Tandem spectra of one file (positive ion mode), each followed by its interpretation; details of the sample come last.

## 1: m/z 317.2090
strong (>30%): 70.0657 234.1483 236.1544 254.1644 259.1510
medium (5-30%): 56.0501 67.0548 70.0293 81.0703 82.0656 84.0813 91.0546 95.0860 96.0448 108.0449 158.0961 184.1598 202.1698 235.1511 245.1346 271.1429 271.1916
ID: Small ions: 95.0860 C7H11+, 91.0546 C7H7+, 84.0813 C5H10N+, 82.0656 C5H8N+, 81.0703 C6H9+, 70.0657 C4H8N+, 70.0293 C3H4NO+, 67.0548 C5H7+, 56.0501 C3H6N+. Often a marker: 91.0546 (benzyl or tropylium), 84.0813 (lysine or pipecolate immonium), 70.0657 (proline immonium); isomers are possible. RT 204 s.

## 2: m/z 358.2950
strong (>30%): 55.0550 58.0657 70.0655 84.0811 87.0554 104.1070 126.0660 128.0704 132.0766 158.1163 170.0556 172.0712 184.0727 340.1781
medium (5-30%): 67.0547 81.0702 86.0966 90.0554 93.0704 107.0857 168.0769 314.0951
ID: Small ions: 107.0857 C8H11+, 104.1070 C5H14NO+, 93.0704 C7H9+, 90.0554 C3H8NO2+, 87.0554 C3H7N2O+, 86.0966 C5H12N+, 84.0811 C5H10N+, 81.0702 C6H9+, 70.0655 C4H8N+, 67.0547 C5H7+, 58.0657 C3H8N+, 55.0550 C4H7+. Often a marker: 104.1070 (choline), 84.0811 (lysine or pipecolate immonium), 70.0655 (proline immonium); isomers are possible. RT 204 s.

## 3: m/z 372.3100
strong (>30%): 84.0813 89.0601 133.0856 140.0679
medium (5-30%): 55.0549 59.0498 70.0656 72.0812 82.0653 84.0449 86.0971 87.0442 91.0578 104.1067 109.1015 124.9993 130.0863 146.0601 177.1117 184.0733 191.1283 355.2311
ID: Best ion formula, uncertain: C21H42NO4+. (p = 0.60). RT 204 s.
Peak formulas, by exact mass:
  191.1283: C9H19O4+
  130.0863: C6H12NO2+
  109.1015: C8H13+
  104.1067: C5H14NO+
  87.0442: C4H7O2+
  86.0971: C5H12N+
  84.0813: C5H10N+
  84.0449: C4H6NO+
  82.0653: C5H8N+
  72.0812: C4H10N+
  70.0656: C4H8N+
  59.0498: C3H7O+
  55.0549: C4H7+

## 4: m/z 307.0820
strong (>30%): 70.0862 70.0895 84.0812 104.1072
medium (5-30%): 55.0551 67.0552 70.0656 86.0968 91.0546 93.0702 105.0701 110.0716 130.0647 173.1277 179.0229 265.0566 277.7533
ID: Small ions: 105.0701 C8H9+, 104.1072 C5H14NO+, 93.0702 C7H9+, 91.0546 C7H7+, 86.0968 C5H12N+, 84.0812 C5H10N+, 70.0656 C4H8N+, 67.0552 C5H7+, 55.0551 C4H7+. Often a marker: 104.1072 (choline), 91.0546 (benzyl or tropylium), 86.0968 (leucine or isoleucine immonium); isomers are possible. RT 205 s.

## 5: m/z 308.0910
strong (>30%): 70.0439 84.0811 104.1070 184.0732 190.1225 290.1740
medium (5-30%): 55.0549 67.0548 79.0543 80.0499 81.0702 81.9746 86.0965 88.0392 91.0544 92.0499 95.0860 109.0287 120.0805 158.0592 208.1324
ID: Small ions: 104.1070 C5H14NO+, 95.0860 C7H11+, 92.0499 C6H6N+, 91.0544 C7H7+, 88.0392 C3H6NO2+, 86.0965 C5H12N+, 84.0811 C5H10N+, 81.0702 C6H9+, 80.0499 C5H6N+, 79.0543 C6H7+, 67.0548 C5H7+, 55.0549 C4H7+. Often a marker: 104.1070 (choline), 84.0811 (lysine or pipecolate immonium); isomers are possible. RT 205 s.

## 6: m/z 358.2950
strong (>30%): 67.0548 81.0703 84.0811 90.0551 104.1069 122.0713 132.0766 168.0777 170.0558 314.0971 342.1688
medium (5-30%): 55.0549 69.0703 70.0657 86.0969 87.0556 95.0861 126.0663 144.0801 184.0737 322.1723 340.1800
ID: Best ion formula, uncertain: C20H40NO4+. This scan alone may not settle the call. (p = 0.78). RT 205 s.
Peak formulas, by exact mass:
  95.0861: C7H11+
  81.0703: C6H9+
  69.0703: C5H9+
  67.0548: C5H7+
  55.0549: C4H7+

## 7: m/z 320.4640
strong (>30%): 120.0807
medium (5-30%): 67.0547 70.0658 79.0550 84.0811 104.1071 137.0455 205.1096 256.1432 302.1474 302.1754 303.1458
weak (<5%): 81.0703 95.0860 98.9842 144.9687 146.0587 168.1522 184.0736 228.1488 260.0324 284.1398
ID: Small ions: 104.1071 C5H14NO+, 84.0811 C5H10N+, 79.0550 C6H7+, 70.0658 C4H8N+, 67.0547 C5H7+. Often a marker: 84.0811 (lysine or pipecolate immonium); isomers are possible. RT 206 s.

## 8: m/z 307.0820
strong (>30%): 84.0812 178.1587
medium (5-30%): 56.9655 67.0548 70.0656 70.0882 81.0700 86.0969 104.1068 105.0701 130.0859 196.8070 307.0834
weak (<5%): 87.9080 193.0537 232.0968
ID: Small ions: 105.0701 C8H9+, 104.1068 C5H14NO+, 86.0969 C5H12N+, 84.0812 C5H10N+, 81.0700 C6H9+, 70.0656 C4H8N+, 67.0548 C5H7+. Often a marker: 84.0812 (lysine or pipecolate immonium); isomers are possible. RT 206 s.

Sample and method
Organism or sample type: Papio
Instrument: Q Exactive
Preparation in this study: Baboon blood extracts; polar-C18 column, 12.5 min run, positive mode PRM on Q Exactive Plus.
Sample metadata: method: polar-C18, positive PRM, Q Exactive Plus; material: blood
Dataset: Massive UTEP BB Pos PRM 04192019
